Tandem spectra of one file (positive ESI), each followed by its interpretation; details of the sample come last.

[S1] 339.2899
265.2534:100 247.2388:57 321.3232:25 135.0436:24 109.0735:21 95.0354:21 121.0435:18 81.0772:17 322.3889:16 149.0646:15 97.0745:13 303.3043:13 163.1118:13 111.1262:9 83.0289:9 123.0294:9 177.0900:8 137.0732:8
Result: Likely formula C21H38O3 ([M+H]+, ion C21H39O3+). Much of the strong signal is not assigned to this ion. Retention 16.0 min.

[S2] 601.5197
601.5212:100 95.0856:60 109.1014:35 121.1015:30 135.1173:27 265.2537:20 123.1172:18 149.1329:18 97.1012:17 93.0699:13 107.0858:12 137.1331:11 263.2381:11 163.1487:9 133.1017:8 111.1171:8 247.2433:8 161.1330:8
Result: Likely formula C39H70O5 ([M+H-H2O]+, ion C39H69O4+). Confidence 0.84. Retention 16.0 min.
Assigned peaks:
- 601.5212: precursor
- 265.2537: C18H33O+
- 263.2381: C18H31O+
- 247.2433: C18H31+
- 163.1487: C12H19+
- 161.1330: C12H17+
- 149.1329: C11H17+
- 137.1331: C10H17+
- 135.1173: C10H15+
- 133.1017: C10H13+
- 123.1172: C9H15+
- 121.1015: C9H13+
- 111.1171: C8H15+
- 109.1014: C8H13+
- 107.0858: C8H11+
- 97.1012: C7H13+
- 95.0856: C7H11+
- 93.0699: C7H9+

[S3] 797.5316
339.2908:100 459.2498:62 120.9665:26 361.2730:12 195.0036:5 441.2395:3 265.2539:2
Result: Ion formula probably C42H79NaO10P+. Retention 16.1 min.
Assigned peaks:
- 459.2498: C21H41NaO7P+
- 361.2730: C21H38NaO3+
- 339.2908: C21H39O3+
- 195.0036: C3H9NaO6P+

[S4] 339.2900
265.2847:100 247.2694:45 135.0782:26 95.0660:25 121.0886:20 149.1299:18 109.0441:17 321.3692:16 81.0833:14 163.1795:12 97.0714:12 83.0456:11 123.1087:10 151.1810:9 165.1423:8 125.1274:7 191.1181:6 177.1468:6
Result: Ion formula probably C21H39O3+. This scan alone may not settle the call. Much of the strong signal is not assigned to this ion. Retention 16.1 min.

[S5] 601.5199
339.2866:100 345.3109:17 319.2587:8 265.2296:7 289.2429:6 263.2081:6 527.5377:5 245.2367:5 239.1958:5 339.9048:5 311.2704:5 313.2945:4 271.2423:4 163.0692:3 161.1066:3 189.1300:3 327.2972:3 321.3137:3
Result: Ion formula probably C39H69O4+. Retention 16.2 min.

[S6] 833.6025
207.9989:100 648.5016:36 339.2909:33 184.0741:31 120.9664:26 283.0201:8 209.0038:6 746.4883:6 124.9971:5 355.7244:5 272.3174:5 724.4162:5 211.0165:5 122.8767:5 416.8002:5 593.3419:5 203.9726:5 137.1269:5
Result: Ion formula probably C44H86N2O10P+. Confidence 0.58. Retention 16.2 min.
Assigned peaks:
- 339.2909: C21H39O3+
- 211.0165: C9H8O4P+
- 184.0741: C5H15NO4P+

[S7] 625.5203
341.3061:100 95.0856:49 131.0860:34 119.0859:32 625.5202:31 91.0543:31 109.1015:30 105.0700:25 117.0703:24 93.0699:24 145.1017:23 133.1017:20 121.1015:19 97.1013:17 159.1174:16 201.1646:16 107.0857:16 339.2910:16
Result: Ion formula probably C41H69O4+. Retention 16.2 min.
Assigned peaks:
- 625.5202: precursor
- 341.3061: C21H41O3+
- 339.2910: C21H39O3+
- 201.1646: C15H21+
- 159.1174: C12H15+
- 145.1017: C11H13+
- 133.1017: C10H13+
- 131.0860: C10H11+
- 121.1015: C9H13+
- 119.0859: C9H11+
- 117.0703: C9H9+
- 109.1015: C8H13+
- 107.0857: C8H11+
- 105.0700: C8H9+
- 97.1013: C7H13+
- 95.0856: C7H11+
- 93.0699: C7H9+
- 91.0543: C7H7+

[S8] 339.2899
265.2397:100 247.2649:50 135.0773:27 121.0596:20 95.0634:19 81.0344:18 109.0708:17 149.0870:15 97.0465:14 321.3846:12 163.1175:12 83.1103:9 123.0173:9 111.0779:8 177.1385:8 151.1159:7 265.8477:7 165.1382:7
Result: Composition C21H39O3+; not identified further. This scan alone may not settle the call. Much of the strong signal is not assigned to this ion. Retention 16.3 min.

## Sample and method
Sample origin: Homo sapiens
Instrument: LTQ Orbitrap Velos
Strain: HEK293T cell line
Material: cultured cells (lipid extract)
Method: positive ion mode lipidomics, LC-MS/MS
Genotype: empty vector control
Dataset: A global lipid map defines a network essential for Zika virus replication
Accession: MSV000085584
